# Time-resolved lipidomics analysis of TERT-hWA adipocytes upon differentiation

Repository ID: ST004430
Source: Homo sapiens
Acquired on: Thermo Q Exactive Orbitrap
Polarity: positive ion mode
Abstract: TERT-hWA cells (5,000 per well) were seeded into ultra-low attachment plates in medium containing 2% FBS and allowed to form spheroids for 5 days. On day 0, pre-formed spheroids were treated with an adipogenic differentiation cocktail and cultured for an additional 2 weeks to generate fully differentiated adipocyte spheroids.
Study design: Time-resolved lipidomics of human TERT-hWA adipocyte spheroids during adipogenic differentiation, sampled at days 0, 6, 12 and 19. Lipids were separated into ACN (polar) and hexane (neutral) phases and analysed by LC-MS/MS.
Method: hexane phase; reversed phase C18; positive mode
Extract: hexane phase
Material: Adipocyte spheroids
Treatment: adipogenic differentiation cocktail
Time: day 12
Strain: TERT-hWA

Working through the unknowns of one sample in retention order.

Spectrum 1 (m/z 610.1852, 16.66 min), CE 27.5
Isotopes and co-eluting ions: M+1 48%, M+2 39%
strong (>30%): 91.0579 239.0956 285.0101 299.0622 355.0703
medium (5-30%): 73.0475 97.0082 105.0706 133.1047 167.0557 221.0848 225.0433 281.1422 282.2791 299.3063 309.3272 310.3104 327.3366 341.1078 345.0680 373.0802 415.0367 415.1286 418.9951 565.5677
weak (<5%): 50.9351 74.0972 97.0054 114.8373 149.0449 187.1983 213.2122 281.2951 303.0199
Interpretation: Likely siloxane background ion. Confidence 0.95.

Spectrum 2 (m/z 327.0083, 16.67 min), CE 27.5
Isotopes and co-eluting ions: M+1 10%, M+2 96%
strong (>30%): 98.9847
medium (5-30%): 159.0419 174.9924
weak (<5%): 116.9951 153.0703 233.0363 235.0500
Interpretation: Tentative composition C9H19Cl3O4P+.

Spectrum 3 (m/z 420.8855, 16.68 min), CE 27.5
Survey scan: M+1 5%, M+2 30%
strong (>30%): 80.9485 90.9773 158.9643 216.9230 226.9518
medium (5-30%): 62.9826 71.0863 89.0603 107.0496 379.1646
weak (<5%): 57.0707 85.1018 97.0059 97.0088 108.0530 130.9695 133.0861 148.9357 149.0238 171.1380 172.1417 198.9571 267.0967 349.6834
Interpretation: Likely inorganic or metal-containing ion. Confidence 0.80.

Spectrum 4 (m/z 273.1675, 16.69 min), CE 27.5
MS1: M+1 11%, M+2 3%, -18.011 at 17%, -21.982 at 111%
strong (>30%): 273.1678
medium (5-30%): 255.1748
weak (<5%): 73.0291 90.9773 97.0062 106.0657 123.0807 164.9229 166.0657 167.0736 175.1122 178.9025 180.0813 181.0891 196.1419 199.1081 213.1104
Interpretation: Composition C12H26NaO5+; not identified further. Another ion of the same compound would help confirm this.

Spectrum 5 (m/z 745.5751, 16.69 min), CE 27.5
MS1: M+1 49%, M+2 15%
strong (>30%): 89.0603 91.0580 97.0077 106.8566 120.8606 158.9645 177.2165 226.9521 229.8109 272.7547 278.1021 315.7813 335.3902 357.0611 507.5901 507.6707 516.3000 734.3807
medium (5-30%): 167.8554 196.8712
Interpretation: Composition C44H82KO6+; not identified further. Another ion of the same compound would help confirm this. Much of the strong signal is not assigned to this ion.

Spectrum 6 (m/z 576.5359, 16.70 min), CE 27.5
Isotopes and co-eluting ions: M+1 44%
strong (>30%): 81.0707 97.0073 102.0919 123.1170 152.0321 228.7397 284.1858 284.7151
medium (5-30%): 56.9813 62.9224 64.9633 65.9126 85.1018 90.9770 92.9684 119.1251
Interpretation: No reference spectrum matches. No formula scored well. Fragments with one fitting formula: 123.1170 C9H15+, 102.0919 C5H12NO+, 85.1018 C6H13+, 81.0707 C6H9+.

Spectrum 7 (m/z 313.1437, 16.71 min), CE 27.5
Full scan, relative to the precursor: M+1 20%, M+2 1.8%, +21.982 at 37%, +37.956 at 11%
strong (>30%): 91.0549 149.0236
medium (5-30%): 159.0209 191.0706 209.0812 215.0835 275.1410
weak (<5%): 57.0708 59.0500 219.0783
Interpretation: [M+H]+ of C19H20O4; probably Benzyl butyl phthalate, CCCCOC(=O)c1ccccc1C(=O)OCc1ccccc1 or a near isomer. Likely class: Benzene and substituted derivatives. Confidence 0.83.
Fragment ions: 209.0812 C11H13O4+ | 191.0706 C11H11O3+ | 149.0236 C8H5O3+ | 91.0549 C7H7+ | 59.0500 C3H7O+
Chance of each structure for C19H20O4 [M+H]+: Benzyl butyl phthalate, CCCCOC(=O)c1ccccc1C(=O)OCc1ccccc1, p=0.83 | none of these, p=0.17

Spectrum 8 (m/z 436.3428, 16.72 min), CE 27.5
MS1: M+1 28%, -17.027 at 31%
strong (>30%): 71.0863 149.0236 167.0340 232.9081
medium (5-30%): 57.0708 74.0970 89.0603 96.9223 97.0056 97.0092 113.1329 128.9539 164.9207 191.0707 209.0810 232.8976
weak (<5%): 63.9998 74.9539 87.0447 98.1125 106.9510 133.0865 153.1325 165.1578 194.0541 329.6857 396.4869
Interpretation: [M+NH4]+ of C26H42O4; a weak lead is Diisononyl phthalate, CC(C)CCCCCCOC(=O)c1ccccc1C(=O)OCCCCCCC(C)C or something close to it. Likely class: Benzene and substituted derivatives. Confidence 0.66.
Fragment ions: 209.0810 C11H13O4+ | 191.0707 C11H11O3+ | 167.0340 C8H7O4+ | 149.0236 C8H5O3+ | 113.1329 C8H17+ | 87.0447 C4H7O2+ | 71.0863 C5H11+ | 57.0708 C4H9+
Chance of each structure for C26H42O4 [M+NH4]+: Diisononyl phthalate, CC(C)CCCCCCOC(=O)c1ccccc1C(=O)OCCCCCCC(C)C, p=0.26 | 3-O-pentadecyl 1-O-propyl benzene-1,3-dicarboxylate, CCCCCCCCCCCCCCCOC(=O)c1cccc(C(=O)OCCC)c1, p=0.03 | Dinonyl phthalate, CCCCCCCCCOC(=O)c1ccccc1C(=O)OCCCCCCCCC, p=0.03 | Octyl decyl phthalate, CCCCCCCCCCOC(=O)c1ccccc1C(=O)OCCCCCCCC, p=0.03 | none of these, p=0.65

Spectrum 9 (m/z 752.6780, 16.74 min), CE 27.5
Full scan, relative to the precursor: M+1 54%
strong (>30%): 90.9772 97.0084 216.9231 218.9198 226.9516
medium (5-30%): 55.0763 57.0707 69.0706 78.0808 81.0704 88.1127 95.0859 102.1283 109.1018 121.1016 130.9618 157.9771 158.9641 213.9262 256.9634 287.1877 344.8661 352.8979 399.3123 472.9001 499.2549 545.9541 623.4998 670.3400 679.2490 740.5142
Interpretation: Tentative composition C46H90NO6+. Much of the strong signal is not assigned to this ion.

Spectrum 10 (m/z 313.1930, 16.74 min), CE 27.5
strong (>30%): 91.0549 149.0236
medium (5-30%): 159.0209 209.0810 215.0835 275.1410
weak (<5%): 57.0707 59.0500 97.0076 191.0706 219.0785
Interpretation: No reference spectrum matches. Formula candidates: C17H30O3P+, score 0.35. Fragments with one fitting formula: 91.0549 C7H7+. Possible markers: 91.0549 (benzyl or tropylium). The spectrum may be mixed.

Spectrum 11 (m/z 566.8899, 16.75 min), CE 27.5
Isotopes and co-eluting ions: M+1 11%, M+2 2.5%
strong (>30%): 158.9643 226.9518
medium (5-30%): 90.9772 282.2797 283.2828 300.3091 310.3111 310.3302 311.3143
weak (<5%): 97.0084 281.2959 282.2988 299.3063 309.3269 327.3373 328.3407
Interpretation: Reads as salt cluster ion (C8O8F12Na5+). Confidence 0.82.

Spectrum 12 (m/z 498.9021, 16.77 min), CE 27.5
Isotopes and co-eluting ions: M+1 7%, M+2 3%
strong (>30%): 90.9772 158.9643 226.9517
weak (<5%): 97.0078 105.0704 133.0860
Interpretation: Reads as salt cluster ion (C7H3O10F6Na6+). Confidence 0.96.

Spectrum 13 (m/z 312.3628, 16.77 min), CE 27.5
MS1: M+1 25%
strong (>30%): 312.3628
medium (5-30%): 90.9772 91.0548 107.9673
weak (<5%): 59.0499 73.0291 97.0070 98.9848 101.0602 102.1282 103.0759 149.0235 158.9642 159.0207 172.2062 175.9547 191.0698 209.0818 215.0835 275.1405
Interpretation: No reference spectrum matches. No formula scored well. Fragments with one fitting formula: 172.2062 C11H26N+, 103.0759 C5H11O2+, 102.1282 C6H16N+, 101.0602 C5H9O2+, 91.0548 C7H7+, 73.0291 C3H5O2+, 59.0499 C3H7O+. Possible markers: 91.0548 (benzyl or tropylium).

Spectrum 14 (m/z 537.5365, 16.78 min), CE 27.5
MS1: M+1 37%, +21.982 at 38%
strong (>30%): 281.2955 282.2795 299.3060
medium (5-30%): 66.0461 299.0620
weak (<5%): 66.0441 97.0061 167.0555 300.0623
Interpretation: [M+H]+ of C34H68N2O2; probably N-[2-(hexadecanoylamino)ethyl]hexadecanamide, CCCCCCCCCCCCCCCC(=O)NCCNC(=O)CCCCCCCCCCCCCCC or a near isomer. Likely class: Fatty Acyls. Confidence 0.73.
Fragment ions: 299.3060 C18H39N2O+ | 282.2795 C18H36NO+ | 281.2955 C18H37N2+
Chance of each structure for C34H68N2O2 [M+H]+: N-[2-(hexadecanoylamino)ethyl]hexadecanamide, CCCCCCCCCCCCCCCC(=O)NCCNC(=O)CCCCCCCCCCCCCCC, p=0.73 | 2-hexyl-N-[2-(2-hexyldecanoylamino)ethyl]decanamide, CCCCCCCCC(CCCCCC)C(=O)NCCNC(=O)C(CCCCCC)CCCCCCCC, p=0.04 | none of these, p=0.23

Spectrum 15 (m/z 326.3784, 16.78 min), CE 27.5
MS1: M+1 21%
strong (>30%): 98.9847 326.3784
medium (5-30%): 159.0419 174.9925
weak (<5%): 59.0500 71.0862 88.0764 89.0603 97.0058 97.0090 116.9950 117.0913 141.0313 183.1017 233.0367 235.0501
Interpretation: Tentative composition C22H48N+.

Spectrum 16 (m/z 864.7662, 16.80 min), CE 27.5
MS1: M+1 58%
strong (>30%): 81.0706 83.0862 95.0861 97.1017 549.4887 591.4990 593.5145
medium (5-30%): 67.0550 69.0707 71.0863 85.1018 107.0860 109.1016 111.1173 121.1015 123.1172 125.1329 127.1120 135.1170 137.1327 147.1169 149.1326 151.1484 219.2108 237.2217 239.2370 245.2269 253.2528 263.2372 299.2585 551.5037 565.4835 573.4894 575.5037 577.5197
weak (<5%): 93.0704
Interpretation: Tentative composition C53H102NO7+.
Fragment ions: 593.5145 C37H69O5+ | 591.4990 C37H67O5+ | 577.5197 C37H69O4+ | 575.5037 C37H67O4+ | 565.4835 C35H65O5+ | 551.5037 C35H67O4+ | 549.4887 C35H65O4+ | 299.2585 C18H35O3+ | 263.2372 C18H31O+ | 253.2528 C17H33O+ | 245.2269 C18H29+ | 239.2370 C16H31O+ | 237.2217 C16H29O+ | 219.2108 C16H27+ | 151.1484 C11H19+ | 149.1326 C11H17+ | 147.1169 C11H15+ | 137.1327 C10H17+ | 135.1170 C10H15+ | 127.1120 C8H15O+ | 125.1329 C9H17+ | 123.1172 C9H15+ | 121.1015 C9H13+ | 111.1173 C8H15+ | 109.1016 C8H13+ | 107.0860 C8H11+ | 97.1017 C7H13+ | 95.0861 C7H11+ | 93.0704 C7H9+ | 85.1018 C6H13+ | 83.0862 C6H11+ | 81.0706 C6H9+ | 71.0863 C5H11+ | 69.0707 C5H9+ | 67.0550 C5H7+
